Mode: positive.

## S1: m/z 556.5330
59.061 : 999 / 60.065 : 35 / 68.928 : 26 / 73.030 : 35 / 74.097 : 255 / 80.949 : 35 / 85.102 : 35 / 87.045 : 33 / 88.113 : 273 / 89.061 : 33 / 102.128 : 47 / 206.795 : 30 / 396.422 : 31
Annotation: By mass alone: 88.113 C5H14N+, 74.097 C4H12N+, 59.061 C2H7N2+. Formula: undetermined. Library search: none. Observed at 3.6 min.

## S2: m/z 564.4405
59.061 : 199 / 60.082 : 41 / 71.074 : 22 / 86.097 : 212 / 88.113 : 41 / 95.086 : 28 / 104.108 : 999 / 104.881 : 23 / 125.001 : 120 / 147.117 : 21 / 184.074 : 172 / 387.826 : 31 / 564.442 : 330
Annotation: Ion C30H63NO6P+, likely [M+H]+ of C30H62NO6P; structure open. Likely class: Glycerophospholipids. Observed at 3.7 min.
Fragment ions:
60.082 C3H10N+
86.097 C5H12N+
88.113 C5H14N+
104.108 C5H14NO+
125.001 C2H6O4P+
184.074 C5H15NO4P+
564.442 C30H63NO6P+ precursor

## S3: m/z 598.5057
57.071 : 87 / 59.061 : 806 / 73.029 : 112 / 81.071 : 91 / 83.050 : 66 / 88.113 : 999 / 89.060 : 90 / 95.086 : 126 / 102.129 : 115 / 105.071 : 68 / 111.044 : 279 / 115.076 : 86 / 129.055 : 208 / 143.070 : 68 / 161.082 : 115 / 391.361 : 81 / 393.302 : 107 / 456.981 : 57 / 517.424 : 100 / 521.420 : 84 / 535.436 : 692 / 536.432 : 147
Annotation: By mass alone: 105.071 C8H9+, 102.129 C6H16N+, 95.086 C7H11+, 89.060 C4H9O2+, 88.113 C5H14N+, 83.050 C5H7O+, 81.071 C6H9+, 73.029 C3H5O2+, 59.061 C2H7N2+, 57.071 C4H9+. Formula: undetermined. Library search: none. Observed at 3.8 min.

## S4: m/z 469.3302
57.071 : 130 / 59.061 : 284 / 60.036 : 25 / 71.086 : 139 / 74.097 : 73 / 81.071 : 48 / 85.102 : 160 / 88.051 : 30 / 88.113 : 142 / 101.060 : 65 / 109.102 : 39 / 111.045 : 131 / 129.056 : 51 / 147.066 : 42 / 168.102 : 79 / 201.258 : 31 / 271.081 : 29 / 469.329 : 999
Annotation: Best ion formula, uncertain: C28H46NaO4+. Another ion of the same compound would help confirm this. Observed at 3.6 min.
Fragment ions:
57.071 C4H9+
71.086 C5H11+
81.071 C6H9+
85.102 C6H13+
101.060 C5H9O2+
109.102 C8H13+
111.045 C6H7O2+
129.056 C6H9O3+
147.066 C6H11O4+
469.329 C28H46NaO4+ precursor

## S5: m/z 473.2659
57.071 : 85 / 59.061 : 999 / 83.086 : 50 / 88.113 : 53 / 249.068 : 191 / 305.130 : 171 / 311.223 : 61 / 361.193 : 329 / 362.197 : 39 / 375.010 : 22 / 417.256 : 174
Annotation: By mass alone: 88.113 C5H14N+, 83.086 C6H11+, 59.061 C2H7N2+, 57.071 C4H9+. Formula: undetermined. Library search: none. Observed at 3.9 min.

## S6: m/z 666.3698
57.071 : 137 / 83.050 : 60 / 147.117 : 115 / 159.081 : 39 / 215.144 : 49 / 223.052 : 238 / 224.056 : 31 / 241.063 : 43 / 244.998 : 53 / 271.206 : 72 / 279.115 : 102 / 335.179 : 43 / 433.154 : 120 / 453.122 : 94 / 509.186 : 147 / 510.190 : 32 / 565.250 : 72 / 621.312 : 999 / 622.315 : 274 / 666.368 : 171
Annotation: Mass differences fit C2H7N to 621.312. By mass alone: 147.117 C11H15+, 83.050 C5H7O+, 57.071 C4H9+. Formula: undetermined. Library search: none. Observed at 3.7 min.

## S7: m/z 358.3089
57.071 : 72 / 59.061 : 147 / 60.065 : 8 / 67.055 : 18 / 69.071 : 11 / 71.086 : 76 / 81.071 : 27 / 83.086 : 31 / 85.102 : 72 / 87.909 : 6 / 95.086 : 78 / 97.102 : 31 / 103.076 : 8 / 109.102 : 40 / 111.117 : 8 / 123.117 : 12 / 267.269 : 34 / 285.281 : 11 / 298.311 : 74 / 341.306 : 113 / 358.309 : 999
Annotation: Composition C22H41NNaO+; not identified further. Another ion of the same compound would help confirm this. Observed at 3.5 min.
Fragment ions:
57.071 C4H9+
67.055 C5H7+
69.071 C5H9+
71.086 C5H11+
81.071 C6H9+
83.086 C6H11+
85.102 C6H13+
95.086 C7H11+
97.102 C7H13+
109.102 C8H13+
111.117 C8H15+
123.117 C9H15+
267.269 C18H35O+ (C4H6NNa lost)
298.311 C19H40NO+ (C3HNa lost)
358.309 C22H41NNaO+ precursor

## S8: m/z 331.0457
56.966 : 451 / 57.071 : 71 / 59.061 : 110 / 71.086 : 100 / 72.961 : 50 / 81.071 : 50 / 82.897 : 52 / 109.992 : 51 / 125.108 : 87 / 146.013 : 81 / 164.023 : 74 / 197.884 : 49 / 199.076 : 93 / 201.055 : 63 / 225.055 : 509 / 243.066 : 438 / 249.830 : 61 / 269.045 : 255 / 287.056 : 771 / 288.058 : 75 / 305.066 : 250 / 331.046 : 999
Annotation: Mass differences fit CO2 to 287.056. By mass alone: 125.108 C7H13N2+, 81.071 C6H9+, 71.086 C5H11+, 59.061 C2H7N2+, 57.071 C4H9+. Formula: undetermined. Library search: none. Observed at 3.6 min.

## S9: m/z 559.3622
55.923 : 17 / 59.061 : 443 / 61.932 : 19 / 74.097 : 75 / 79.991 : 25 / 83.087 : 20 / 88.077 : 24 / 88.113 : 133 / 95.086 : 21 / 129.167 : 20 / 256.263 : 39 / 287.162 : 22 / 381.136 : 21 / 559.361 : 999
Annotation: By mass alone: 88.113 C5H14N+, 88.077 C4H10NO+, 74.097 C4H12N+, 59.061 C2H7N2+. Formula: undetermined. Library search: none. Observed at 3.5 min.

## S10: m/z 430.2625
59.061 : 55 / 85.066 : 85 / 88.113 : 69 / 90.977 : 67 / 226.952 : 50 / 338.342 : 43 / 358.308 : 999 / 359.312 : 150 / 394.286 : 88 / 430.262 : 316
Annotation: By mass alone: 88.113 C5H14N+, 85.066 C5H9O+, 59.061 C2H7N2+. Formula: undetermined. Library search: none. Observed at 3.8 min.

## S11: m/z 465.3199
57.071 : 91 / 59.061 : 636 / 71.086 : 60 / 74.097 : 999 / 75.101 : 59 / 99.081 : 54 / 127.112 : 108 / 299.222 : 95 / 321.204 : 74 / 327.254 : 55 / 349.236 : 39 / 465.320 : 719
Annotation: Best ion formula, uncertain: C25H46NaO6+. Much of the strong signal is not assigned to this ion. Observed at 3.8 min.

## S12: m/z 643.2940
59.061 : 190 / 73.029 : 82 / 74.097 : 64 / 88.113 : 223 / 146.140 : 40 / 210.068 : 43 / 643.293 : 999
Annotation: Best ion formula, uncertain: C33H50NaO7P2+. Another ion of the same compound would help confirm this. Observed at 3.7 min.

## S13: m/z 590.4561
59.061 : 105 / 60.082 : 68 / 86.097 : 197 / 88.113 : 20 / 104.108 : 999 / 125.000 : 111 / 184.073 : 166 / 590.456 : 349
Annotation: A weak lead: LPC O-24:2, C32H64NO6P, [M+H]+. Observed at 3.8 min.
Fragment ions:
60.082 C3H10N+
86.097 C5H12N+
104.108 C5H14NO+
125.000 C2H6O4P+
184.073 C5H15NO4P+
590.456 C32H65NO6P+ precursor

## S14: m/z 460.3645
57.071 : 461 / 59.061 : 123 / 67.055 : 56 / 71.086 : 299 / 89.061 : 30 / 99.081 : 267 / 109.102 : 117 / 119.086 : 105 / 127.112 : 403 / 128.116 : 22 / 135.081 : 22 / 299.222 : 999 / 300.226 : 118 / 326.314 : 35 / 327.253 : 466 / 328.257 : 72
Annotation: Best ion formula, uncertain: C25H50NO6+. Observed at 3.7 min.
Fragment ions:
57.071 C4H9+
67.055 C5H7+
71.086 C5H11+
99.081 C6H11O+
109.102 C8H13+
119.086 C9H11+
127.112 C8H15O+
299.222 C17H31O4+
327.253 C19H35O4+

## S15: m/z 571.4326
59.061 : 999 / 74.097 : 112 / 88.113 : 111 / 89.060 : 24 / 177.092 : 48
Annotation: Best ion formula, uncertain: C31H59N2O7+. Another ion of the same compound would help confirm this. Observed at 3.6 min.
Fragment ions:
59.061 C2H7N2+
74.097 C4H12N+
88.113 C5H14N+
177.092 C11H13O2+

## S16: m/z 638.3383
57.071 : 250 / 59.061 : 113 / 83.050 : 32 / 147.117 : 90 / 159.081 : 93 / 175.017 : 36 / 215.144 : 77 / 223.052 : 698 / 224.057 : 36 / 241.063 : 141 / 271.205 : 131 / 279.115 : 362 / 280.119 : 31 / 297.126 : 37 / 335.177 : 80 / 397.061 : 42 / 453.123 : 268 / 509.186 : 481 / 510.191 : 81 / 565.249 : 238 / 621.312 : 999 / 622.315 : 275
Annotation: Best ion formula, uncertain: C33H54NO7P2+. Observed at 3.7 min.
Fragment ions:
57.071 C4H9+
147.117 C11H15+
159.081 C11H11O+
215.144 C15H19O+
223.052 C11H12O3P+
241.063 C11H14O4P+
397.061 C17H19O7P2+
453.123 C21H27O7P2+
509.186 C25H35O7P2+
565.249 C29H43O7P2+ (C4H11N lost)
621.312 C33H51O7P2+ (NH3 lost)
Possible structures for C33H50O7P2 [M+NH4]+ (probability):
CC(C)(C)c1ccc(OP2OCC3(CO2)COP(=O)(Oc2ccc(C(C)(C)C)cc2C(C)(C)C)OC3)c(C(C)(C)C)c1 (0.45)
other (0.55)

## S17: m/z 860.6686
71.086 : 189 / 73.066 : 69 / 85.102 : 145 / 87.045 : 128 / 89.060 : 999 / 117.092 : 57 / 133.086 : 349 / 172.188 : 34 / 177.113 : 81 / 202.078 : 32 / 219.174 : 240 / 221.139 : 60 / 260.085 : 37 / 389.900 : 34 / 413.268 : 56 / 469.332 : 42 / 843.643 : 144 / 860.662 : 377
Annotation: [M+NH4]+ of C44H90O14; a weak lead is CCCCCCCCCCCCCCCCCCOCCOCCOCCOCCOCCOCCOCCOCCOCCOCCOCCOCCOCCO or something close to it. Likely class: Organooxygen compounds. Observed at 3.8 min.
Fragment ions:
71.086 C5H11+
73.066 C4H9O+
85.102 C6H13+
87.045 C4H7O2+
89.060 C4H9O2+
117.092 C6H13O2+
133.086 C6H13O3+
177.113 C8H17O4+
219.174 C15H23O+
221.139 C10H21O5+
413.268 C26H37O4+
469.332 C30H45O4+
843.643 C44H91O14+ (NH3 lost)
860.662 C44H94NO14+ precursor
Possible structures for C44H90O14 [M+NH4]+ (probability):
CCCCCCCCCCCCCCCCCCOCCOCCOCCOCCOCCOCCOCCOCCOCCOCCOCCOCCOCCO (0.56)
other (0.44)

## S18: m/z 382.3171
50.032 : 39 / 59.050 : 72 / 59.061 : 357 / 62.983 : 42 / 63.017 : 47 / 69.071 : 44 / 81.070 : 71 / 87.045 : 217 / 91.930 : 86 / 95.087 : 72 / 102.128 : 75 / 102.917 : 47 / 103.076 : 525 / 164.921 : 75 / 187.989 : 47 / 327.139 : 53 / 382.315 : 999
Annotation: By mass alone: 102.128 C6H16N+, 95.087 C7H11+, 87.045 C4H7O2+, 81.070 C6H9+, 69.071 C5H9+, 59.061 C2H7N2+, 59.050 C3H7O+. Ranked ion formulas (unconfirmed): C20H40N5O2+ (62% of fragment height). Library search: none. Observed at 3.8 min.

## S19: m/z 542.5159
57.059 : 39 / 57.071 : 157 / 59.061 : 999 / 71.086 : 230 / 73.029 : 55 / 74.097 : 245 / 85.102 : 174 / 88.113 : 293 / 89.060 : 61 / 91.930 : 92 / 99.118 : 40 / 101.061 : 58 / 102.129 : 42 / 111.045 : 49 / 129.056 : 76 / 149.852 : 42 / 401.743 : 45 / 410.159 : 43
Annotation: By mass alone: 129.056 C6H9O3+, 101.061 C5H9O2+, 89.060 C4H9O2+, 88.113 C5H14N+, 85.102 C6H13+, 74.097 C4H12N+, 73.029 C3H5O2+, 71.086 C5H11+, 59.061 C2H7N2+, 57.071 C4H9+. Formula: undetermined. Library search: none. Observed at 3.6 min.

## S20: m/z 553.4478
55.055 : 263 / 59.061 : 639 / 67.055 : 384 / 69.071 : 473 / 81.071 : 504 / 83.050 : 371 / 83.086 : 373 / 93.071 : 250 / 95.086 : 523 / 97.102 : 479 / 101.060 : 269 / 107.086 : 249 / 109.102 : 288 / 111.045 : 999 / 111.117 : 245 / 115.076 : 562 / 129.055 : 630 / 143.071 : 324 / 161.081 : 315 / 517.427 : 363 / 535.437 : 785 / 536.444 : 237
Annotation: Mass differences fit 2 H2O to 517.427. By mass alone: 111.117 C8H15+, 109.102 C8H13+, 107.086 C8H11+, 97.102 C7H13+, 95.086 C7H11+, 93.071 C7H9+, 83.086 C6H11+, 83.050 C5H7O+, 81.071 C6H9+, 69.071 C5H9+, 67.055 C5H7+, 59.061 C2H7N2+, 55.055 C4H7+. Formula: undetermined. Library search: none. Observed at 3.7 min.

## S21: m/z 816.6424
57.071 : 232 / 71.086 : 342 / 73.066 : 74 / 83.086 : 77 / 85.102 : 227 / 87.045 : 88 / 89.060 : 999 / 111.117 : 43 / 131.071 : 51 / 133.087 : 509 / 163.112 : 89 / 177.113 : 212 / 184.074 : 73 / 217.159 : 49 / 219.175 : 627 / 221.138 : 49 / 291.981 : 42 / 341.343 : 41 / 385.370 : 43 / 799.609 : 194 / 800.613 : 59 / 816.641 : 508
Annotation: [M+NH4]+ of C42H86O13; a weak lead is CCCCCCCCCCCCCCCCCCOCCOCCOCCOCCOCCOCCOCCOCCOCCOCCOCCOCCO or something close to it. Likely class: Organooxygen compounds. Observed at 3.9 min.
Fragment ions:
57.071 C4H9+
71.086 C5H11+
73.066 C4H9O+
83.086 C6H11+
85.102 C6H13+
87.045 C4H7O2+
89.060 C4H9O2+
111.117 C8H15+
131.071 C6H11O3+
133.087 C6H13O3+
163.112 C11H15O+
177.113 C8H17O4+
217.159 C15H21O+
219.175 C15H23O+
221.138 C10H21O5+
341.343 C22H45O2+
385.370 C24H49O3+
816.641 C42H90NO13+ precursor
Possible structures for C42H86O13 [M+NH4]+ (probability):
CCCCCCCCCCCCCCCCCCOCCOCCOCCOCCOCCOCCOCCOCCOCCOCCOCCOCCO (0.53)
other (0.47)

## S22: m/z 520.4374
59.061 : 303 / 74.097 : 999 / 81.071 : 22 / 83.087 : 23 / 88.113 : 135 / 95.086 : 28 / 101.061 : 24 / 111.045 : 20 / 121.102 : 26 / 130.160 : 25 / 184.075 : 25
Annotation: By mass alone: 88.113 C5H14N+, 74.097 C4H12N+, 59.061 C2H7N2+. Formula: undetermined. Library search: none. Observed at 3.7 min.

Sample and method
Species: Homo sapiens
Study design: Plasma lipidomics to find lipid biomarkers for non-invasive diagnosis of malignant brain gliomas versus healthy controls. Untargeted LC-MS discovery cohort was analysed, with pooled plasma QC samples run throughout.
Extract: chloroform/methanol (2:1)
Material: plasma
Dataset: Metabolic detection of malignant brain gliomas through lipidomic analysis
